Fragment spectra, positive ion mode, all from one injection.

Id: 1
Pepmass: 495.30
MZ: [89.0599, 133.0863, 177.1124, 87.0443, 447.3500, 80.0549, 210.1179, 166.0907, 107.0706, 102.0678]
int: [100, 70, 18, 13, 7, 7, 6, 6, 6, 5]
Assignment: Fragments with one fitting formula: 133.0863 C6H13O3+, 107.0706 C4H11O3+, 89.0599 C4H9O2+, 87.0443 C4H7O2+. Possible markers: 133.0863 (polyethylene glycol unit), 89.0599 (polyethylene glycol unit). Formula: undetermined. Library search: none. tR 6.2 min.

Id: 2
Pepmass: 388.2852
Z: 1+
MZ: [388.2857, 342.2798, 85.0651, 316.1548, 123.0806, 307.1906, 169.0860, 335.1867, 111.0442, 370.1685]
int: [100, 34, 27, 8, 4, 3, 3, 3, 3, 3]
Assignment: Fragments with one fitting formula: 123.0806 C8H11O+, 111.0442 C6H7O2+, 85.0651 C5H9O+. Formula: undetermined. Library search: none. tR 6.8 min.

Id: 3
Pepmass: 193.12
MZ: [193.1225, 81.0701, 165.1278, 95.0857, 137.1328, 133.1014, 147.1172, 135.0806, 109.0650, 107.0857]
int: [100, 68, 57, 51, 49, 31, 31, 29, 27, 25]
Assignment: Fragments with one fitting formula: 137.1328 C10H17+, 135.0806 C9H11O+, 95.0857 C7H11+, 81.0701 C6H9+. Formula: undetermined. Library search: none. tR 7.1 min.

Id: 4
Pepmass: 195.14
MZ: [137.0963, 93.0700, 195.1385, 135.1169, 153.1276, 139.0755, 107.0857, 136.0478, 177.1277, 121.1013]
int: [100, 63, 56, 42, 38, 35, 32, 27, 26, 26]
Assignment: Fragments with one fitting formula: 153.1276 C10H17O+, 137.0963 C9H13O+, 121.1013 C9H13+, 107.0857 C8H11+, 93.0700 C7H9+. Formula: undetermined. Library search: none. tR 7.3 min.

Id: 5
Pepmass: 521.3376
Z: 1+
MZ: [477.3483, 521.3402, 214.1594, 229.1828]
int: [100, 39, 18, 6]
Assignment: Formula: undetermined. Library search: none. tR 7.4 min.

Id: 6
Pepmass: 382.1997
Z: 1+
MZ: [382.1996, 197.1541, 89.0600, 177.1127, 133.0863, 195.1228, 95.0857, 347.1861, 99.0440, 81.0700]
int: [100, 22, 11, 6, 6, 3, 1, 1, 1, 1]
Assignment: Fragments with one fitting formula: 133.0863 C6H13O3+, 95.0857 C7H11+, 89.0600 C4H9O2+. Possible markers: 133.0863 (polyethylene glycol unit), 89.0600 (polyethylene glycol unit). Formula: undetermined. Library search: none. tR 8.1 min.

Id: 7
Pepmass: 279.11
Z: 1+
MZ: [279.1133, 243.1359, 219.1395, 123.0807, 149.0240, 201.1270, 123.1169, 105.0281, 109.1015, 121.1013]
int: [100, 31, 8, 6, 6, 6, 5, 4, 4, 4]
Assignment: Fragments with one fitting formula: 123.1169 C9H15+, 123.0807 C8H11O+, 121.1013 C9H13+, 109.1015 C8H13+. Formula: undetermined. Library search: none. tR 8.8 min.

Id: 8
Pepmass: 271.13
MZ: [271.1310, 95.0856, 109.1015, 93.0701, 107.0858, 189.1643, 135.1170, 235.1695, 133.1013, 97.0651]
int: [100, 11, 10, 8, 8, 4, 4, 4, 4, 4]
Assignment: Fragments with one fitting formula: 135.1170 C10H15+, 133.1013 C10H13+, 109.1015 C8H13+, 107.0858 C8H11+, 97.0651 C6H9O+, 95.0856 C7H11+, 93.0701 C7H9+. Formula: undetermined. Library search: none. tR 9.1 min.

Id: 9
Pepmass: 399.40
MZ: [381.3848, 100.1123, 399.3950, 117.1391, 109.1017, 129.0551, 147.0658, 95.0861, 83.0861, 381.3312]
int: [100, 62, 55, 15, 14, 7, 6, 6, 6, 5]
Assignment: Fragments with one fitting formula: 129.0551 C6H9O3+, 117.1391 C6H17N2+, 109.1017 C8H13+, 100.1123 C6H14N+, 95.0861 C7H11+, 83.0861 C6H11+. Formula: undetermined. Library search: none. tR 9.5 min.

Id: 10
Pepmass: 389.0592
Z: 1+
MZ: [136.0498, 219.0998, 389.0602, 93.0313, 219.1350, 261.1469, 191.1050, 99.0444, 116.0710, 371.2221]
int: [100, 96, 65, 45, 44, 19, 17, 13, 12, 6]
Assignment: Fragments with one fitting formula: 116.0710 C5H10NO2+, 99.0444 C5H7O2+. Formula: undetermined. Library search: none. tR 9.5 min.

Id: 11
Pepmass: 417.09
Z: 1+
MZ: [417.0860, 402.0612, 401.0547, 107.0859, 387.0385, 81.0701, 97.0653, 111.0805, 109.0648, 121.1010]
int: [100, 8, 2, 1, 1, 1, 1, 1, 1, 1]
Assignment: Fragments with one fitting formula: 121.1010 C9H13+, 111.0805 C7H11O+, 109.0648 C7H9O+, 107.0859 C8H11+, 97.0653 C6H9O+, 81.0701 C6H9+. Formula: undetermined. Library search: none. tR 9.7 min.

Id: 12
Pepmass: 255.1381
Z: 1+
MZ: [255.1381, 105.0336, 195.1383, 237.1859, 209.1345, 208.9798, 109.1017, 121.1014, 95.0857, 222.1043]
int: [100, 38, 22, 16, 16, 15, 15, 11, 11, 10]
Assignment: Fragments with one fitting formula: 121.1014 C9H13+, 109.1017 C8H13+, 95.0857 C7H11+. Formula: undetermined. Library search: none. tR 9.9 min.

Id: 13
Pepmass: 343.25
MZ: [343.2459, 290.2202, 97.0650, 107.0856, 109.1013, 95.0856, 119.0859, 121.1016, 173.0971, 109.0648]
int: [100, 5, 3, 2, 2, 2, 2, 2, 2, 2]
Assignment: Fragments with one fitting formula: 121.1016 C9H13+, 119.0859 C9H11+, 109.1013 C8H13+, 109.0648 C7H9O+, 107.0856 C8H11+, 97.0650 C6H9O+, 95.0856 C7H11+. Formula: undetermined. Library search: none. tR 10.0 min.

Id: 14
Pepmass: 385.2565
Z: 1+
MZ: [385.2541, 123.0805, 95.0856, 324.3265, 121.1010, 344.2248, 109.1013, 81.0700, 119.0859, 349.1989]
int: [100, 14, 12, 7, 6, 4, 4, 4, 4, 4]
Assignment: Fragments with one fitting formula: 123.0805 C8H11O+, 121.1010 C9H13+, 119.0859 C9H11+, 109.1013 C8H13+, 95.0856 C7H11+, 81.0700 C6H9+. Formula: undetermined. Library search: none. tR 10.4 min.

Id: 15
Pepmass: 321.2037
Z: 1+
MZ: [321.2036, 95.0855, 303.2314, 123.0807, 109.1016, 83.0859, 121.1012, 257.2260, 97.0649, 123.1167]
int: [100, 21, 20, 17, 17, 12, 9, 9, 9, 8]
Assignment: Fragments with one fitting formula: 123.1167 C9H15+, 123.0807 C8H11O+, 121.1012 C9H13+, 109.1016 C8H13+, 97.0649 C6H9O+, 95.0855 C7H11+, 83.0859 C6H11+. Formula: undetermined. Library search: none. tR 10.5 min.

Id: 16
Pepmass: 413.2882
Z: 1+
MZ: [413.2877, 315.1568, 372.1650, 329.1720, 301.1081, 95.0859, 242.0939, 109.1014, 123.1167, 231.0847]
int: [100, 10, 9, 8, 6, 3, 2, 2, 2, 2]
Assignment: Fragments with one fitting formula: 123.1167 C9H15+, 109.1014 C8H13+, 95.0859 C7H11+. Formula: undetermined. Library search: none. tR 11.0 min.

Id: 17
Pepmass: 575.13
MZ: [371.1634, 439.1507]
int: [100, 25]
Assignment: Formula: undetermined. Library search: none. tR 11.8 min.

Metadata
Mass spectrometer: Q-Exactive
Preparation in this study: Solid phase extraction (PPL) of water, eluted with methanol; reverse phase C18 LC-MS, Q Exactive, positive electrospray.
Sample metadata: material: culture dissolved organic matter; extract: unfiltered; run type: medium control
Data set: Pseudonitzschia Metabolomes
Keywords: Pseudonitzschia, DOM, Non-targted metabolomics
